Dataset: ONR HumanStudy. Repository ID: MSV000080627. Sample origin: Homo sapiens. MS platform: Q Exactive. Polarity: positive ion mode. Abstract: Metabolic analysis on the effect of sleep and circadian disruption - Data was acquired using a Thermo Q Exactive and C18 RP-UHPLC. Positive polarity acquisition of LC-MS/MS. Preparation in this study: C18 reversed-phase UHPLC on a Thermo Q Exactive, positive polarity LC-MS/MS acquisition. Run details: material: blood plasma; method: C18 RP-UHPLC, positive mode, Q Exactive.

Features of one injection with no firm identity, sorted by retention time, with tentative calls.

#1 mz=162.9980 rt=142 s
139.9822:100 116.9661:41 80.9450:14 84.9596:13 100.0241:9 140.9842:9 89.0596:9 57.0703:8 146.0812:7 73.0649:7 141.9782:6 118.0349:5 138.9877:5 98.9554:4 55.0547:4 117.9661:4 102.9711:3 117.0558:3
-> Likely inorganic or metal-containing ion.

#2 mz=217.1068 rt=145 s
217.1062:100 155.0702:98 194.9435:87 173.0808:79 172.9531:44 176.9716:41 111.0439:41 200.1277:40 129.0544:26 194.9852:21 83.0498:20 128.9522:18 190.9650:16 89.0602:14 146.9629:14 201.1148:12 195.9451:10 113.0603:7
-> Composition C10H17O5+; not identified further. This scan alone may not settle the call.

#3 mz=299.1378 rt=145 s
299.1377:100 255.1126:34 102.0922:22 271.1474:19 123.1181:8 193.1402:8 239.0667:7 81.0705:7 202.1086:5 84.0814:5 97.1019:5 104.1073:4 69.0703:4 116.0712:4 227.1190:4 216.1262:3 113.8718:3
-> Tentative composition C17H19N2O3+. This scan alone may not settle the call.
Peak assignments: 69.0703 C5H9+; 81.0705 C6H9+; 84.0814 C5H10N+; 97.1019 C7H13+; 102.0922 C5H12NO+; 116.0712 C5H10NO2+; 202.1086 C12H14N2O+•; 216.1262 C13H16N2O+•; 227.1190 C14H15N2O+; 255.1126 C15H15N2O2+; 299.1377 C17H19N2O3+ (precursor)

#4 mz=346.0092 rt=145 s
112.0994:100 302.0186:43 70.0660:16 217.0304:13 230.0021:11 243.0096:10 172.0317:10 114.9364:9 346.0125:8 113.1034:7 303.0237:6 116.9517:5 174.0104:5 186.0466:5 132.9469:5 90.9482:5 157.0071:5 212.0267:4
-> Likely iron adduct ion: FeC10H14N2O8+. This scan alone may not settle the call.

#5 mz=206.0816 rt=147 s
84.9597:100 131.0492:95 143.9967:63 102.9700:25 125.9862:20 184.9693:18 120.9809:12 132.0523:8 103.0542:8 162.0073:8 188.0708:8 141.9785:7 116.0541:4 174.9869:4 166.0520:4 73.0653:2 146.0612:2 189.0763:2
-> Composition C11H12NO3+; not identified further. Some main peaks are unassigned, so the spectrum may be mixed.

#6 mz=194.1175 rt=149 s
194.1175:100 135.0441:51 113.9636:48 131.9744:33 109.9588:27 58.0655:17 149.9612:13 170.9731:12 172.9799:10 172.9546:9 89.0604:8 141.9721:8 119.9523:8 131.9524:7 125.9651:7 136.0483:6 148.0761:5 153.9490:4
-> Tentative composition C11H16NO2+.

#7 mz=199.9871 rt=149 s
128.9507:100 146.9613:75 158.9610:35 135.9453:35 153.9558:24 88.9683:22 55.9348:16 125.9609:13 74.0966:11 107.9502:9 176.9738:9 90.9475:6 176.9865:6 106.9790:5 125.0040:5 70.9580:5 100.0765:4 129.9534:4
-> Likely inorganic or metal-containing ion.

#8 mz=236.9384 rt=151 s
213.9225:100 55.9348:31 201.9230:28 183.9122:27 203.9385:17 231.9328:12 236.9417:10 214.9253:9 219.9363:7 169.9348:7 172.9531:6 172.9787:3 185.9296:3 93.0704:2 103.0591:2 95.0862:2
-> Likely inorganic or metal-containing ion.
